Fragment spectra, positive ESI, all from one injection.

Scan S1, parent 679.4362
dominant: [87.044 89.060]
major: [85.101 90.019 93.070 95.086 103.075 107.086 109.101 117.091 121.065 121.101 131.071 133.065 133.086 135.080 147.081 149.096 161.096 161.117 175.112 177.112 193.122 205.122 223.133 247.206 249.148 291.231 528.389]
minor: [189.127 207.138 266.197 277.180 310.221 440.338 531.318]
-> Small ions: 161.117 C8H17O3+, 149.096 C10H13O+, 135.080 C9H11O+, 133.086 C6H13O3+, 131.071 C6H11O3+, 121.101 C9H13+, 121.065 C8H9O+, 117.091 C6H13O2+, 109.101 C8H13+, 107.086 C8H11+, 103.075 C5H11O2+, 95.086 C7H11+, 93.070 C7H9+, 89.060 C4H9O2+, 87.044 C4H7O2+, 85.101 C6H13+. Often a marker: 133.086 (polyethylene glycol unit), 89.060 (polyethylene glycol unit); isomers are possible. It comes off at 430 s.

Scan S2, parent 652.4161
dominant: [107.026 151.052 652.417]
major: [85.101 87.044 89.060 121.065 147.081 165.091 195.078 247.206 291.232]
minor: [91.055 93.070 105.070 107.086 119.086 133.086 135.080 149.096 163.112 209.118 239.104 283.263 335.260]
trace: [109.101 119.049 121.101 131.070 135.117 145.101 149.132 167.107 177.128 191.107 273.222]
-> Small ions: 163.112 C11H15O+, 149.096 C10H13O+, 133.086 C6H13O3+, 121.065 C8H9O+, 119.086 C9H11+, 107.086 C8H11+, 93.070 C7H9+, 89.060 C4H9O2+, 87.044 C4H7O2+, 85.101 C6H13+. Often a marker: 89.060 (polyethylene glycol unit); isomers are possible. It comes off at 431 s.

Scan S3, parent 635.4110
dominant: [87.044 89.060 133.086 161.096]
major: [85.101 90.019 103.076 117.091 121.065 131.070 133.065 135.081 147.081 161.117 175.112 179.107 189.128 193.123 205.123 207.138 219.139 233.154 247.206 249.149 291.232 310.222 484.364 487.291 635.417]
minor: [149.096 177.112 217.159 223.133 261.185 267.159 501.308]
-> Small ions: 149.096 C10H13O+, 135.081 C9H11O+, 133.086 C6H13O3+, 131.070 C6H11O3+, 121.065 C8H9O+, 117.091 C6H13O2+, 103.076 C5H11O2+, 89.060 C4H9O2+, 87.044 C4H7O2+, 85.101 C6H13+. Often a marker: 133.086 (polyethylene glycol unit), 89.060 (polyethylene glycol unit); isomers are possible. Candidate ion formulas, none certain: C31H59N2O11+ (100% of fragment height). It comes off at 431 s.

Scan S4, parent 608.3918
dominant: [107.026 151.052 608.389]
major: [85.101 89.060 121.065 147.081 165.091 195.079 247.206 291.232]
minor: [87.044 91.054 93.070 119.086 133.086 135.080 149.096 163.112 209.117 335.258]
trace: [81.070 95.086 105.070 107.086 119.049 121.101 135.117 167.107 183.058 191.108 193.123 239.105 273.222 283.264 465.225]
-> Small ions: 163.112 C11H15O+, 149.096 C10H13O+, 133.086 C6H13O3+, 121.065 C8H9O+, 93.070 C7H9+, 89.060 C4H9O2+, 87.044 C4H7O2+, 85.101 C6H13+. Often a marker: 89.060 (polyethylene glycol unit); isomers are possible. Candidate ion formulas, none certain: C30H59NO9P+ (100% of fragment height). It comes off at 434 s.

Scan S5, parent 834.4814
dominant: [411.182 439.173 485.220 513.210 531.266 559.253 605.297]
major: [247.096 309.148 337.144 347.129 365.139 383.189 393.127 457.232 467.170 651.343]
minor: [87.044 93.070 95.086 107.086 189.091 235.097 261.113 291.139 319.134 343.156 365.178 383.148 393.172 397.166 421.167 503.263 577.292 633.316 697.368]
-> Small ions: 107.086 C8H11+, 95.086 C7H11+, 93.070 C7H9+, 87.044 C4H7O2+. It comes off at 435 s.

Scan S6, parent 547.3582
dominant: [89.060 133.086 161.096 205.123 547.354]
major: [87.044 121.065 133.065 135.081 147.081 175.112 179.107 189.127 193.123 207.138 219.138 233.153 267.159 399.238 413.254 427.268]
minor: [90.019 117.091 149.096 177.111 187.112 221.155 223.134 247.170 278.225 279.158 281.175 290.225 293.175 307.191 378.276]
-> Small ions: 149.096 C10H13O+, 135.081 C9H11O+, 133.086 C6H13O3+, 121.065 C8H9O+, 117.091 C6H13O2+, 89.060 C4H9O2+, 87.044 C4H7O2+. Often a marker: 133.086 (polyethylene glycol unit), 89.060 (polyethylene glycol unit); isomers are possible. Candidate ion formulas, none certain: C27H51N2O9+ (100% of fragment height). It comes off at 437 s.

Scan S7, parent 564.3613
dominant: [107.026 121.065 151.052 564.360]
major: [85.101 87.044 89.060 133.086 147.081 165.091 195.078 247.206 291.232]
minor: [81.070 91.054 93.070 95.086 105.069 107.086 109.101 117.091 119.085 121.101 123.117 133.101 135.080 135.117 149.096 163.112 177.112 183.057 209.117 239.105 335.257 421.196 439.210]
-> Small ions: 149.096 C10H13O+, 133.101 C10H13+, 123.117 C9H15+, 121.101 C9H13+, 121.065 C8H9O+, 119.085 C9H11+, 109.101 C8H13+, 107.086 C8H11+, 95.086 C7H11+, 93.070 C7H9+, 91.054 C7H7+, 89.060 C4H9O2+, 87.044 C4H7O2+, 85.101 C6H13+, 81.070 C6H9+. Often a marker: 89.060 (polyethylene glycol unit); isomers are possible. It comes off at 438 s.

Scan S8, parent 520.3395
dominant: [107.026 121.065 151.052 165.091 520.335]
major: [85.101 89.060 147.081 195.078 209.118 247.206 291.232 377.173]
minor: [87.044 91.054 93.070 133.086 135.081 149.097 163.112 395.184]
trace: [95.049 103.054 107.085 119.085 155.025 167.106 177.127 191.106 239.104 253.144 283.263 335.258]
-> Small ions: 135.081 C9H11O+, 133.086 C6H13O3+, 121.065 C8H9O+, 93.070 C7H9+, 91.054 C7H7+, 89.060 C4H9O2+, 87.044 C4H7O2+, 85.101 C6H13+. Often a marker: 89.060 (polyethylene glycol unit); isomers are possible. Candidate ion formulas, none certain: C26H51NO7P+ (97% of fragment height). It comes off at 439 s.

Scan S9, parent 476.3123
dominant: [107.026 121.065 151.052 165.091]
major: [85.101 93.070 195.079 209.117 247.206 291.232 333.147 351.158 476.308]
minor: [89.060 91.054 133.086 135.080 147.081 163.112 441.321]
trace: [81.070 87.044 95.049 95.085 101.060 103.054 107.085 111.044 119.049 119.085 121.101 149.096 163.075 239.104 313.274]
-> Small ions: 121.065 C8H9O+, 93.070 C7H9+, 91.054 C7H7+, 89.060 C4H9O2+, 85.101 C6H13+. Candidate ion formulas, none certain: C24H47NO6P+ (93% of fragment height); C22H48NNaO6P+ (89% of fragment height). It comes off at 442 s.

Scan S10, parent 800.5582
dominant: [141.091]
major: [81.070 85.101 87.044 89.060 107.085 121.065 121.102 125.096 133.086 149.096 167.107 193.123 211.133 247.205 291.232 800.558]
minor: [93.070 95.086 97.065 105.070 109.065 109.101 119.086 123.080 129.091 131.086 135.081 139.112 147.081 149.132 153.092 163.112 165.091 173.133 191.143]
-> Small ions: 173.133 C13H17+, 163.112 C11H15O+, 153.092 C9H13O2+, 149.132 C11H17+, 149.096 C10H13O+, 141.091 C8H13O2+, 139.112 C9H15O+, 135.081 C9H11O+, 131.086 C10H11+, 129.091 C7H13O2+, 125.096 C8H13O+, 121.102 C9H13+, 121.065 C8H9O+, 119.086 C9H11+, 109.101 C8H13+, 107.085 C8H11+, 105.070 C8H9+, 97.065 C6H9O+, 95.086 C7H11+, 93.070 C7H9+, 89.060 C4H9O2+, 87.044 C4H7O2+, 85.101 C6H13+, 81.070 C6H9+. Often a marker: 89.060 (polyethylene glycol unit); isomers are possible. It comes off at 442 s.

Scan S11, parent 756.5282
dominant: [141.091 [C8H13O2+]]
major: [85.101 [C6H13+] 87.044 [C4H7O2+] 89.060 121.065 [C8H9O+] 121.101 [C9H13+] 149.096 [C10H13O+] 211.133 [C12H19O3+] 247.206 [C17H27O+] 291.232 [C19H31O2+] 756.535 [precursor]]
minor: [81.070 [C6H9+] 91.054 [C7H7+] 93.070 [C7H9+] 95.086 [C7H11+] 97.065 [C6H9O+] 99.044 [C5H7O2+] 107.086 [C8H11+] 109.065 [C7H9O+] 109.101 [C8H13+] 119.086 [C9H11+] 123.081 [C8H11O+] 125.096 [C8H13O+] 131.086 [C10H11+] 133.086 135.080 [C9H11O+] 139.112 [C9H15O+] 147.080 [C10H11O+] 149.133 [C11H17+] 151.112 [C10H15O+] 153.091 [C9H13O2+] 163.112 [C11H15O+] 165.091 [C10H13O2+] 167.107 [C10H15O2+] 193.122 [C12H17O2+]]
trace: [133.102]
-> Best ion formula, uncertain: C41H74NO11+. It comes off at 444 s.
Possible structures for C41H70O11 [M+NH4]+ (probability): 29-O-Methylabierixin, COC1CC(CC(O)CCC(C)C=C(C)C(=O)O)OC2(OC(C)(C3CCC(C)(C4OC(C5OC(CO)(OC)C(C)CC5C)CC4C)O3)CC2C)C1C, p=0.15; COCC1CC(CC(O)CCC(C)C=C(C)C(=O)O)OC2(OC(C)(C3CCC(C)(C4OC(C5OC(O)(CO)C(C)CC5C)CC4C)O3)CC2C)C1C, p=0.06; COC1CC(CCC2CCC(C)C(C(C)C(=O)O)O2)OC2(OC(C)(C3CCC(C)(C4OC(C5OC(O)(CO)C(C)CC5C)CC4C)O3)CC2C)C1C, p=0.05; not listed, p=0.74

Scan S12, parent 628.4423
dominant: [127.075 [C7H11O2+] 171.102 [C9H15O3+]]
major: [81.070 [C6H9+] 85.101 [C6H13+] 89.060 99.081 [C6H11O+] 121.065 [C8H9O+] 143.107 [C8H15O2+] 149.097 [C10H13O+] 165.091 [C10H13O2+] 247.207 [C17H27O+] 291.232 [C19H31O2+] 565.412 [C33H57O7+] 628.449 [precursor]]
minor: [87.044 [C4H7O2+] 91.054 [C7H7+] 93.070 [C7H9+] 95.086 [C7H11+] 99.044 [C5H7O2+] 107.086 [C8H11+] 109.065 [C7H9O+] 109.101 [C8H13+] 111.081 [C7H11O+] 121.101 [C9H13+] 125.096 [C8H13O+] 133.086 141.091 [C8H13O2+] 147.081 [C10H11O+] 163.112 [C11H15O+] 167.107 [C10H15O2+] 209.118 [C12H17O3+] 215.128 [C11H19O4+] 315.181 [C16H27O6+] 335.259 [C21H35O3+] 359.206 [C18H31O7+] 439.271 [C24H39O7+]]
-> Best ion formula, uncertain: C34H62NO9+. It comes off at 444 s.

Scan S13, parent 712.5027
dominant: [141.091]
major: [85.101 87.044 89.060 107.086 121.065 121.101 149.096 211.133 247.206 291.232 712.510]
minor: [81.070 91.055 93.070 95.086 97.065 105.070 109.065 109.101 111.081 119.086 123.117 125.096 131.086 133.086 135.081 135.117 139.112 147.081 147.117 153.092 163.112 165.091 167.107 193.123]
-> Small ions: 167.107 C10H15O2+, 163.112 C11H15O+, 153.092 C9H13O2+, 149.096 C10H13O+, 141.091 C8H13O2+, 139.112 C9H15O+, 135.117 C10H15+, 135.081 C9H11O+, 133.086 C6H13O3+, 131.086 C10H11+, 125.096 C8H13O+, 123.117 C9H15+, 121.101 C9H13+, 121.065 C8H9O+, 119.086 C9H11+, 109.065 C7H9O+, 107.086 C8H11+, 97.065 C6H9O+, 95.086 C7H11+, 93.070 C7H9+, 91.055 C7H7+, 89.060 C4H9O2+, 87.044 C4H7O2+, 85.101 C6H13+, 81.070 C6H9+. Often a marker: 89.060 (polyethylene glycol unit); isomers are possible. Candidate ion formulas, none certain: C39H70NO10+ (100% of fragment height). It comes off at 446 s.

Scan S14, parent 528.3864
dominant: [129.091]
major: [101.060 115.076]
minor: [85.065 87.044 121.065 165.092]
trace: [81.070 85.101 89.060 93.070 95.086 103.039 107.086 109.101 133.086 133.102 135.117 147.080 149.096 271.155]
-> Small ions: 129.091 C7H13O2+, 121.065 C8H9O+, 115.076 C6H11O2+, 101.060 C5H9O2+, 87.044 C4H7O2+. It comes off at 447 s.

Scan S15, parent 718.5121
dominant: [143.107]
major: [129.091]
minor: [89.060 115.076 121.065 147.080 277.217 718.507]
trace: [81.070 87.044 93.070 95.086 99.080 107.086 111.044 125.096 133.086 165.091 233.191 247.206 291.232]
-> Candidate ion formulas, none certain: C38H72NO11+ (100% of fragment height). Under C38H72NO11+: peaks explained: 277.217 C18H29O2+, 147.080 C10H11O+, 143.107 C8H15O2+, 129.091 C7H13O2+, 121.065 C8H9O+, 115.076 C6H11O2+. It comes off at 449 s.

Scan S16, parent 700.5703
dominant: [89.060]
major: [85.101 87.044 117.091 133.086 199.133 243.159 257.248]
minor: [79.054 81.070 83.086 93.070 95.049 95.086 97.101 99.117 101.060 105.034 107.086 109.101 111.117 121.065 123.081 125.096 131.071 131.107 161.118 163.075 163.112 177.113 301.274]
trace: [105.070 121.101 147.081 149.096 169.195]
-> Small ions: 133.086 C6H13O3+, 125.096 C8H13O+, 123.081 C8H11O+, 117.091 C6H13O2+, 111.117 C8H15+, 109.101 C8H13+, 107.086 C8H11+, 101.060 C5H9O2+, 99.117 C7H15+, 97.101 C7H13+, 95.086 C7H11+, 95.049 C6H7O+, 93.070 C7H9+, 89.060 C4H9O2+, 87.044 C4H7O2+, 85.101 C6H13+, 83.086 C6H11+, 81.070 C6H9+, 79.054 C6H7+. Often a marker: 133.086 (polyethylene glycol unit), 89.060 (polyethylene glycol unit); isomers are possible. Candidate ion formulas, none certain: C40H78NO8+ (100% of fragment height). It comes off at 450 s.

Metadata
Species named by the depositors: Homo sapiens
Acquired on: Q Exactive
Study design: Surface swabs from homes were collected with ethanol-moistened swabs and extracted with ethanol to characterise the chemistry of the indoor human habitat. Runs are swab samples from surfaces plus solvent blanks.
Material: surface swab
Setting: house
Extract: ethanol
Project: Homechem LCMS data
Repository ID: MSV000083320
